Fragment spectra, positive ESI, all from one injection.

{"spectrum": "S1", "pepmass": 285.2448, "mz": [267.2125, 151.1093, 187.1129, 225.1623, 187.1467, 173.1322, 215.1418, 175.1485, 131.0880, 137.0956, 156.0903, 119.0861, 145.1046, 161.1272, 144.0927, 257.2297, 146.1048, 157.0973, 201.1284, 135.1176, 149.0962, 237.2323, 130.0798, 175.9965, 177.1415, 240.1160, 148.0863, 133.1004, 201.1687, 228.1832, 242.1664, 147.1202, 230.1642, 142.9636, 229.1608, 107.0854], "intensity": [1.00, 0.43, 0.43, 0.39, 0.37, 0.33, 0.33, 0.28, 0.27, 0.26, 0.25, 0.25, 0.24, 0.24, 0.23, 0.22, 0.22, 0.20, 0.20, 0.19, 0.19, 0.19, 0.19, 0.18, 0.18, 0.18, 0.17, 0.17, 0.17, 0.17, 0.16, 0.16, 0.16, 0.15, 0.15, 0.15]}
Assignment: Tentative composition C17H33O3+. Possibly formed in the source. Some main peaks are unassigned, so the spectrum may be mixed. Elutes at 6.7 min.

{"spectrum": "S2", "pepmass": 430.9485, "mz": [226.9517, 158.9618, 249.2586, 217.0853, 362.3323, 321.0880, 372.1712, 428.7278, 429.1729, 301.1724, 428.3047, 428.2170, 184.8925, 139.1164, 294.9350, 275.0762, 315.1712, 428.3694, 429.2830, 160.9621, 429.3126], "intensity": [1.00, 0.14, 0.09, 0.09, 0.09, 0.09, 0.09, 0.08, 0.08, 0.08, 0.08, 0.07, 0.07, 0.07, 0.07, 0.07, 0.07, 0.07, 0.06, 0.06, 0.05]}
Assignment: Likely inorganic or metal-containing ion. A better scan would help confirm this. Estimated probability 0.74. Elutes at 10.6 min.

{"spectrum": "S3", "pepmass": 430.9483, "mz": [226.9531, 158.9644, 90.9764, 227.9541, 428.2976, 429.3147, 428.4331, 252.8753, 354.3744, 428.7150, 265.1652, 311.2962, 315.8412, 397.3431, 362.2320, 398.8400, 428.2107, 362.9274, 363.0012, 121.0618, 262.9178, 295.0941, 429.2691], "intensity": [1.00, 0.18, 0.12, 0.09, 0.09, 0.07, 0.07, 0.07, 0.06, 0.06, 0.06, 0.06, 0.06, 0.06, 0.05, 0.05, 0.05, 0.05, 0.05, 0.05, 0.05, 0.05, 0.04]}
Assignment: Likely inorganic or metal-containing ion. Estimated probability 0.80. Elutes at 10.0 min.

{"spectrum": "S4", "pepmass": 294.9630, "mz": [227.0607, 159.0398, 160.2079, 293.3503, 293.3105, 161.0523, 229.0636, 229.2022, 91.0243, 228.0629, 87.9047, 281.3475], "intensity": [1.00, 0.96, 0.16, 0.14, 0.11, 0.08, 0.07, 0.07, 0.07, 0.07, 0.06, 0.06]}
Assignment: Likely inorganic or metal-containing ion. A better scan would help confirm this. Estimated probability 0.72. Elutes at 12.3 min.

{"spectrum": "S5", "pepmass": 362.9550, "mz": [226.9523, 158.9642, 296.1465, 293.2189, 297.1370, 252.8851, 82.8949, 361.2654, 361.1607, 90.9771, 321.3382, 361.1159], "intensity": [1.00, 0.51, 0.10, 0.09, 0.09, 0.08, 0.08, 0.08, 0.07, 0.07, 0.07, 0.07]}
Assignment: Likely inorganic or metal-containing ion. Estimated probability 0.80. Elutes at 11.0 min.

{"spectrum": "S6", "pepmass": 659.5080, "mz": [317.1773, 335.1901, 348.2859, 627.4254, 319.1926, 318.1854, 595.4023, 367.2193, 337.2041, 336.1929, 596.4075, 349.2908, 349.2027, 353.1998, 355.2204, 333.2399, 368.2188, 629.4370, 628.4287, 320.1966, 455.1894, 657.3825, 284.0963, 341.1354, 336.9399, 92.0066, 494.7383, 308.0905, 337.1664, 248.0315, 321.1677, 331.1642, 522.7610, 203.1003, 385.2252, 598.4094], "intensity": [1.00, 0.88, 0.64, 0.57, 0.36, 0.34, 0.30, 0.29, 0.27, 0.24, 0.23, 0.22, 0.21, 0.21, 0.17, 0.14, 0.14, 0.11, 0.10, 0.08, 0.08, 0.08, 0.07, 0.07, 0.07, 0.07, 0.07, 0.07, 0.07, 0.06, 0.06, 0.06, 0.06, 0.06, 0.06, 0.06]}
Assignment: Tentative composition C32H71N2O11+. Another ion of the same compound would help confirm this. Elutes at 7.2 min.

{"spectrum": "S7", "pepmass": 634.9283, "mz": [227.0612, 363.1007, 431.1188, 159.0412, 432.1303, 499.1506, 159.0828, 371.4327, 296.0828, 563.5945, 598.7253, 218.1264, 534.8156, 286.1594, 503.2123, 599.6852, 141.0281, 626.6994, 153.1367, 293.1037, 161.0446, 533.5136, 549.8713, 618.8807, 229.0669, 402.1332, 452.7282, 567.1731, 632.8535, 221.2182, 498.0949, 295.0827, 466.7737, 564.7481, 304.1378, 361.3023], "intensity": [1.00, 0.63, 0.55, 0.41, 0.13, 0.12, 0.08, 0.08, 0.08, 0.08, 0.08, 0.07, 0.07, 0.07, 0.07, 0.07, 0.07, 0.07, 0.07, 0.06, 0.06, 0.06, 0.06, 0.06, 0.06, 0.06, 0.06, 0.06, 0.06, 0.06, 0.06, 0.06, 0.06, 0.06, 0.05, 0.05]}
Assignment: Likely inorganic or metal-containing ion. A better scan would help confirm this. Estimated probability 0.72. Elutes at 11.9 min.

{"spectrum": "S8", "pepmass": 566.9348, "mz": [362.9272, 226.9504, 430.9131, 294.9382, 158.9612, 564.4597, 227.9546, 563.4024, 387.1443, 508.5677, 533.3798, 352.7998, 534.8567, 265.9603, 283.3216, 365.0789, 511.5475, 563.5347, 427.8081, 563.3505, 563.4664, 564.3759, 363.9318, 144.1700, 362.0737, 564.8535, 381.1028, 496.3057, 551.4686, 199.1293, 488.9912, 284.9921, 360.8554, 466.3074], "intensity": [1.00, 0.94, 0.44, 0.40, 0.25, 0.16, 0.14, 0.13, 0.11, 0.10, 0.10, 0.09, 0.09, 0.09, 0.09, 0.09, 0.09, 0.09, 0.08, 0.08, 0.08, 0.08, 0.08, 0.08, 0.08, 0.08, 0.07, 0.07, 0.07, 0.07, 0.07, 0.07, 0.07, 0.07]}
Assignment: Likely inorganic or metal-containing ion. Estimated probability 0.80. Elutes at 10.5 min.

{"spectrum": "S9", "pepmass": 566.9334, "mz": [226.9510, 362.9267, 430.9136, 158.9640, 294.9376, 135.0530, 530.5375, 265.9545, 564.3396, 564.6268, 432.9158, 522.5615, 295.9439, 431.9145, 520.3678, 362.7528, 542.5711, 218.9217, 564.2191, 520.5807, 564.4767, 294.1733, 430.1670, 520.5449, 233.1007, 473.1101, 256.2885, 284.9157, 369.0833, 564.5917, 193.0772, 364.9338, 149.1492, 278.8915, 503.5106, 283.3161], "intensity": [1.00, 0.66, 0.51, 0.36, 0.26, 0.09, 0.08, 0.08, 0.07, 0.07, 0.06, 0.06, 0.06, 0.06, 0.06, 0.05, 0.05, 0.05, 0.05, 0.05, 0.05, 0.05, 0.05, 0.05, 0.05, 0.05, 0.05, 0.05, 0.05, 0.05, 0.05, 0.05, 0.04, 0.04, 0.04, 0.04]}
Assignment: Likely inorganic or metal-containing ion. Estimated probability 0.80. Elutes at 11.0 min.

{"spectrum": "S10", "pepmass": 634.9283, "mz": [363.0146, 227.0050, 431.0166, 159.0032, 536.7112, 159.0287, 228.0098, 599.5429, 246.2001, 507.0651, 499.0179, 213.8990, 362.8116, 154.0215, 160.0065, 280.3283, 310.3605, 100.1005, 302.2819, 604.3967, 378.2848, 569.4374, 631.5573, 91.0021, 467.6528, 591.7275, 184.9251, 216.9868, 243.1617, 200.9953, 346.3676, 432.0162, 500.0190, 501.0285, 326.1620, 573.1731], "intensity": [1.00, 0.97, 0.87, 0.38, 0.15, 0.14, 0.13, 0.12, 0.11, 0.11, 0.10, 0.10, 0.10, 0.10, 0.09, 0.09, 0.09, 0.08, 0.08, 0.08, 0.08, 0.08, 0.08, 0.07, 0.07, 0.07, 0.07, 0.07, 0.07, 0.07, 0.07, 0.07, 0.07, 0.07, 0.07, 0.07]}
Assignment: Likely inorganic or metal-containing ion. A better scan would help confirm this. Estimated probability 0.52. Elutes at 12.4 min.

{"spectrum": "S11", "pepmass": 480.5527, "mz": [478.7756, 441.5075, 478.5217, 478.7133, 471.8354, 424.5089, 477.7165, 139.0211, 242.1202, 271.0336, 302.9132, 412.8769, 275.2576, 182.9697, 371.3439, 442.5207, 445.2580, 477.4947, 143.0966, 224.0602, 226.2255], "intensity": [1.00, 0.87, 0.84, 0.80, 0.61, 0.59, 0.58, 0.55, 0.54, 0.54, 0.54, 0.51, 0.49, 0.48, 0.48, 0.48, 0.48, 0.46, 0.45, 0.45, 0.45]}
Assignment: Tentative composition C33H70N+. A better scan would help confirm this. Elutes at 11.8 min.

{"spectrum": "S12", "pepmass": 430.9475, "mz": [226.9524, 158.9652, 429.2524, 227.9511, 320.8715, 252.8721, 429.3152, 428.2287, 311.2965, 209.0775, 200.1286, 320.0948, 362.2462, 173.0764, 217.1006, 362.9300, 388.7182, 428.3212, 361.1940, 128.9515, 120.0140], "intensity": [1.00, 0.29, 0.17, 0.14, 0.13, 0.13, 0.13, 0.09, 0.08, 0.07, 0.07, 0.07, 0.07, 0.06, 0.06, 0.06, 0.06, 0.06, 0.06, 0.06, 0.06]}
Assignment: Likely inorganic or metal-containing ion. A better scan would help confirm this. Estimated probability 0.73. Elutes at 11.1 min.

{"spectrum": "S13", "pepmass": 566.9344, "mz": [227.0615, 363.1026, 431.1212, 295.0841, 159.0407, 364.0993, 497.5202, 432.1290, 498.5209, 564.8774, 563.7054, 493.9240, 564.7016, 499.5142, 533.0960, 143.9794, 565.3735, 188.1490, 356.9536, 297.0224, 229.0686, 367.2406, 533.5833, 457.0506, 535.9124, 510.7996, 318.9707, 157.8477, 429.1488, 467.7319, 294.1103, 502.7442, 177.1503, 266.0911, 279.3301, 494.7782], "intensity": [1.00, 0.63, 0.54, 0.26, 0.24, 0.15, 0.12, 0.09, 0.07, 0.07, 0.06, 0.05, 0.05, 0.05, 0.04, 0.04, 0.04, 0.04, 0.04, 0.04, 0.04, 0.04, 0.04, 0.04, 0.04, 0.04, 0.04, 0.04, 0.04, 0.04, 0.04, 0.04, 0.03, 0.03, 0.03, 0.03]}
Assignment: Likely inorganic or metal-containing ion. A better scan would help confirm this. Estimated probability 0.67. Elutes at 11.5 min.

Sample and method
Species: Cyanobacteria
Mass spectrometer: maXis
Preparation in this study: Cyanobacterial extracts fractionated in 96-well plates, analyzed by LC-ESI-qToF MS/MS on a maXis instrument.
Sample: method: LC-ESI-qToF MS/MS, maXis
Study: Cyanobacteria
